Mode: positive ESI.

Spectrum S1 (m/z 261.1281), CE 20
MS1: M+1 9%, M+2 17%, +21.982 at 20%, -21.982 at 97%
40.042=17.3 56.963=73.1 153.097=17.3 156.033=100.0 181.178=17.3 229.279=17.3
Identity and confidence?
Tentative composition C10H22NaO6+. Another ion of the same compound would help confirm this. Much of the strong signal is not assigned to this ion. Retention 1564 s.

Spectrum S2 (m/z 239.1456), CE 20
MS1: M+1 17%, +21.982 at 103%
45.033=100.0(C2H5O+) 55.938=32.0 57.070=21.9(C4H9+) 70.958=22.3 104.027=4.4 120.931=4.4 222.275=4.4
What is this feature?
Ion C10H23O6+, likely [M+H]+ of C10H22O6; structure open. A better scan would help confirm this. Retention 1564 s.
Chance of each structure for C10H22O6 [M+H]+: 0.27 pentaethylene glycol, OCCOCCOCCOCCOCCO | 0.73 other

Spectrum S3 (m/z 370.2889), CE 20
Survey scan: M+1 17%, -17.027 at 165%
43.055=48.7(C3H7+) 45.035=52.1 55.054=27.3(C4H7+) 57.069=55.6(C4H9+) 61.038=100.0 89.059=38.5 109.103=49.6 121.063=42.7(C8H9O+) 147.115=31.6(C11H15+) 250.936=35.9
What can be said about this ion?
Tentative composition C21H40NO4+. A better scan would help confirm this. Retention 1564 s.

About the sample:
Organism or sample type: Homo sapiens
MS platform: Bruker TIMS tof MS
Study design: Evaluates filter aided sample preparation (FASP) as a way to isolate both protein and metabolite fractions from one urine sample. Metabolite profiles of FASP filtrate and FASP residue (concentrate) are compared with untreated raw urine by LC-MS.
Extract: FASP filtrate
Material: urine
This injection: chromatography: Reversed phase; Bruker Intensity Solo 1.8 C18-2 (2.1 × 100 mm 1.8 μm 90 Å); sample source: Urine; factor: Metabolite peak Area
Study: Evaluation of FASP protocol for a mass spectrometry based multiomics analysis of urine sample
